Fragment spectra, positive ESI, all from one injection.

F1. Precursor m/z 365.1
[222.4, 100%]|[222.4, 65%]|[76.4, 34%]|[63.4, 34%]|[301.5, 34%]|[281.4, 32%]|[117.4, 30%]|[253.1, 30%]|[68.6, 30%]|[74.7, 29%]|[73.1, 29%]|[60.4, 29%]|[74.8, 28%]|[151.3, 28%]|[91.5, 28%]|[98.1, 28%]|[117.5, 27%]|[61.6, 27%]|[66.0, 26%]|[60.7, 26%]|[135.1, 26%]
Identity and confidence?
Tentative composition C20H22NaO5+. This ion alone may not settle the call. Elutes at 10.5 min. CE 30.

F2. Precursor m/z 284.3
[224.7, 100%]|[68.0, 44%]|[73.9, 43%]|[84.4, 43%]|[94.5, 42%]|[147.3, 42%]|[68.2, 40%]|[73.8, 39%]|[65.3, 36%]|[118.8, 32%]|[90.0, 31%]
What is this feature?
Tentative composition C18H38NO+. This ion alone may not settle the call. Elutes at 10.5 min. CE 30.

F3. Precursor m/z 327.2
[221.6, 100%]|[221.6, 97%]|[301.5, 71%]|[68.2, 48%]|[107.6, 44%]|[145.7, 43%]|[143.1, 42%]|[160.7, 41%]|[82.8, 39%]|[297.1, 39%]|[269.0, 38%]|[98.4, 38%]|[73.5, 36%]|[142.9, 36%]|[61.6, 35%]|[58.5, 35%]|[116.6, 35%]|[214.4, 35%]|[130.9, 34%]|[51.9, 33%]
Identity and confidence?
Ion formula C17H36NaO4+; adduct and structure open. This ion alone may not settle the call. Elutes at 10.5 min. CE 30.

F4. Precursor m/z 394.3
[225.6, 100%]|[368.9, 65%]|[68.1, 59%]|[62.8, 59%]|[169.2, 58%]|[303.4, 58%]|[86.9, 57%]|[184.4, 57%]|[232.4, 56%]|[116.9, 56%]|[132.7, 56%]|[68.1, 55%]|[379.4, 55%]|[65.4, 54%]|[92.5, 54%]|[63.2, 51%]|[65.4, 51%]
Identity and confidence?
Ion formula C21H48NO5+; adduct and structure open. This scan alone may not settle the call. Elutes at 10.5 min. CE 30.

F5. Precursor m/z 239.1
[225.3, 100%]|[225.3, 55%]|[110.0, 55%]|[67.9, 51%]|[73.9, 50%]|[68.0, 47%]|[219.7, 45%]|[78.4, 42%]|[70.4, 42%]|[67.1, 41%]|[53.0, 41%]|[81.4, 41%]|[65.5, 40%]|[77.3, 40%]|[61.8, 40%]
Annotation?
Ion formula C10H23O6+; adduct and structure open. This scan alone may not settle the call. The spectrum may be mixed. Elutes at 10.6 min. CE 30.

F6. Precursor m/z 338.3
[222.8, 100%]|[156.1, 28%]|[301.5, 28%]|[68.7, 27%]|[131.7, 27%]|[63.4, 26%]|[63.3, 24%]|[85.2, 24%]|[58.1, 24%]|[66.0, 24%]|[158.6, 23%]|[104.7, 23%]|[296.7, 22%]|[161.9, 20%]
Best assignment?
Ion formula C22H44NO+; adduct and structure open. This scan alone may not settle the call. Elutes at 10.6 min. CE 30.

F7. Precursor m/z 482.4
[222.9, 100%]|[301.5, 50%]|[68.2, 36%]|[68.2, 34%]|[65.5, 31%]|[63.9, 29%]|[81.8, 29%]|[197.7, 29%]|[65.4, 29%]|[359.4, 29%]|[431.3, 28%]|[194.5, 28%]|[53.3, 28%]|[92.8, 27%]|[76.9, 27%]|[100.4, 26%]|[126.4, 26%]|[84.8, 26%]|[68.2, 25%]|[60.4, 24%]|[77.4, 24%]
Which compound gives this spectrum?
Ion formula C25H56NO7+; adduct and structure open. This scan alone may not settle the call. Elutes at 10.5 min. CE 30.

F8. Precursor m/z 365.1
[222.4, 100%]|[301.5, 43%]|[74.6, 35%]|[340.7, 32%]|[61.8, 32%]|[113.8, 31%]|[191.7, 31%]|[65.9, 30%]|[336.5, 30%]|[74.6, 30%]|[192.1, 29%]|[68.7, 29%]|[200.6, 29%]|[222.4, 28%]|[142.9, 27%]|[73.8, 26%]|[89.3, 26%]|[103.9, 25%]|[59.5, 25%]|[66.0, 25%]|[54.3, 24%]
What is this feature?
Tentative composition C20H22NaO5+. This ion alone may not settle the call. Elutes at 10.6 min. CE 30.

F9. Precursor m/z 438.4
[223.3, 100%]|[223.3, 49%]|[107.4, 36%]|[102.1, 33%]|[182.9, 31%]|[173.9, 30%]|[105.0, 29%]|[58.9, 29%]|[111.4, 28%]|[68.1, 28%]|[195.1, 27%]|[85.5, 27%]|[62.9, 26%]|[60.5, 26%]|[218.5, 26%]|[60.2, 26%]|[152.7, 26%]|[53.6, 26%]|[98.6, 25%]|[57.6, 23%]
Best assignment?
Ion formula C23H52NO6+; adduct and structure open. This scan alone may not settle the call. Elutes at 10.5 min. CE 30.

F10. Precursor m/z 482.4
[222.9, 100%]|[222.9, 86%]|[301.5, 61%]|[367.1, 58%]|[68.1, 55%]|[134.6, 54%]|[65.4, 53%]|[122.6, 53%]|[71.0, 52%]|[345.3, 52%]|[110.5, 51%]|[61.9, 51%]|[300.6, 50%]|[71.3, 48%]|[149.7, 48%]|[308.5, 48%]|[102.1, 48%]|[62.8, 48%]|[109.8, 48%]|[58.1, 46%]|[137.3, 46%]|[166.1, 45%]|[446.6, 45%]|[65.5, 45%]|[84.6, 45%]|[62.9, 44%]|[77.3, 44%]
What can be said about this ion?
Ion formula C25H56NO7+; adduct and structure open. This scan alone may not settle the call. Elutes at 10.6 min. CE 30.

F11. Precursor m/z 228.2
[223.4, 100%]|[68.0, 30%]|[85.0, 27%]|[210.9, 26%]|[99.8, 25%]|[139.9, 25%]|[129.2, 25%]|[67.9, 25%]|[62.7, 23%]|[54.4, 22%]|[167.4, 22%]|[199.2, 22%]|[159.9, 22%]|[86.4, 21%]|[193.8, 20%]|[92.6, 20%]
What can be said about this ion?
Ion formula C13H26NO2+; adduct and structure open. This scan alone may not settle the call. Elutes at 10.5 min. CE 30.

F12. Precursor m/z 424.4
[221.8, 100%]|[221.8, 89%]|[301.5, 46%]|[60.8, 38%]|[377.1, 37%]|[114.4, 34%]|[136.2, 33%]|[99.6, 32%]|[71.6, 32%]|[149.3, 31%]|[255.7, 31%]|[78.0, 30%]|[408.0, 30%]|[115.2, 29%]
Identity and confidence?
Ion formula C22H50NO6+; adduct and structure open. This scan alone may not settle the call. Elutes at 10.5 min. CE 30.

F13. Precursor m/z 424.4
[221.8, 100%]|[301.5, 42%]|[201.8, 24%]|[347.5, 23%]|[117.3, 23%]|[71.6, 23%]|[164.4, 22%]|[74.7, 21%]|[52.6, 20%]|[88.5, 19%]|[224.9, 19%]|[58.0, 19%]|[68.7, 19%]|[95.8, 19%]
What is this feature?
Ion formula C22H50NO6+; adduct and structure open. This scan alone may not settle the call. Elutes at 10.6 min. CE 30.

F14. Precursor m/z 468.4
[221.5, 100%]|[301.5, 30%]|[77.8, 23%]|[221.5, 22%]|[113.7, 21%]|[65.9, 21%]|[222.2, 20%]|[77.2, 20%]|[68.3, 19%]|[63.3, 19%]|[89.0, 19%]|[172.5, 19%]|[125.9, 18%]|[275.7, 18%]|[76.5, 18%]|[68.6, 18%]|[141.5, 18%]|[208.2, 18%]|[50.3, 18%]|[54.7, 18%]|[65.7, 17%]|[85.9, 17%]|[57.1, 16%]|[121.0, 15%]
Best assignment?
Ion formula C24H54NO7+; adduct and structure open. This scan alone may not settle the call. Elutes at 10.5 min. CE 30.

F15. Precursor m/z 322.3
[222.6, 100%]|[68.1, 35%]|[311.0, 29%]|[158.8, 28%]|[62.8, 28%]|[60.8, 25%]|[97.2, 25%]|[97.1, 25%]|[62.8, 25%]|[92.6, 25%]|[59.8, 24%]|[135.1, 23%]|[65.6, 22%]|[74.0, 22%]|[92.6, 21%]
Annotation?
Ion formula C17H40NO4+; adduct and structure open. This scan alone may not settle the call. Elutes at 10.5 min. CE 30.

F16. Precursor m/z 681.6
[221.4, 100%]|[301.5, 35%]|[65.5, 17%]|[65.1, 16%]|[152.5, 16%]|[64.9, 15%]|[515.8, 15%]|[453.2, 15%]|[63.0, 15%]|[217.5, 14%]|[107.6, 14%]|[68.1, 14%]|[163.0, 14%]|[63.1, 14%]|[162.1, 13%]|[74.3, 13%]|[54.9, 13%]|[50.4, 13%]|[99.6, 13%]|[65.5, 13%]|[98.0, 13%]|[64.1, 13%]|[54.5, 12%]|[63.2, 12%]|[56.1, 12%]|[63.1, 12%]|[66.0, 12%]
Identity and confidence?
Ion formula C42H85N2O4+; adduct and structure open. This scan alone may not settle the call. Elutes at 10.5 min. CE 30.

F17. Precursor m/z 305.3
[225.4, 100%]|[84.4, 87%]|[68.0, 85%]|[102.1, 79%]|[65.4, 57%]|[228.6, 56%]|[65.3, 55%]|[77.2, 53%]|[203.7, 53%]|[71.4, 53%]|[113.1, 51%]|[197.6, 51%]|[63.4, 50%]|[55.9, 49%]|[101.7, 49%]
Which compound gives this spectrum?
Ion formula C17H37O4+; adduct and structure open. This ion alone may not settle the call. Elutes at 10.5 min. CE 30.

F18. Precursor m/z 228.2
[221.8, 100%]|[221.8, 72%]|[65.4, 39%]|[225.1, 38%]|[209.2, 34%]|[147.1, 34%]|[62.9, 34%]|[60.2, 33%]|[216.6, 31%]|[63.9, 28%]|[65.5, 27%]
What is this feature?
Ion formula C13H26NO2+; adduct and structure open. This scan alone may not settle the call. Elutes at 10.6 min. CE 30.

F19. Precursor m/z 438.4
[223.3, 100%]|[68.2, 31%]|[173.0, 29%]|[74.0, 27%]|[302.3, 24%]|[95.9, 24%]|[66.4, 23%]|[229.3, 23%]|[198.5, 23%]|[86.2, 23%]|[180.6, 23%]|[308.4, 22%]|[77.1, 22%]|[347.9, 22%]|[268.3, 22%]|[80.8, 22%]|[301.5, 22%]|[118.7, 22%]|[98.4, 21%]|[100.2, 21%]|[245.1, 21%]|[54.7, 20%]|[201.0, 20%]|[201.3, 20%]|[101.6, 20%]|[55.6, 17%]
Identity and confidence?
Ion formula C23H52NO6+; adduct and structure open. This scan alone may not settle the call. Elutes at 10.6 min. CE 30.

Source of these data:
Mass spectrometer: Thermo Q Exactive HF-X Orbitrap
Method: reversed phase C30, polarity switching
Run type: pooled QC
Run details: chromatography: Reversed phase; Thermo Accucore C30 (150 x 2.1 mm, 2.6 µm); sec fraction: QC Pool; material: Blood (plasma)
Data set: Lipidomics characterization from plasma VLDL fractions isolated from human PNPLA3 wild type and human PNPLA3(I148M) knock in mice.
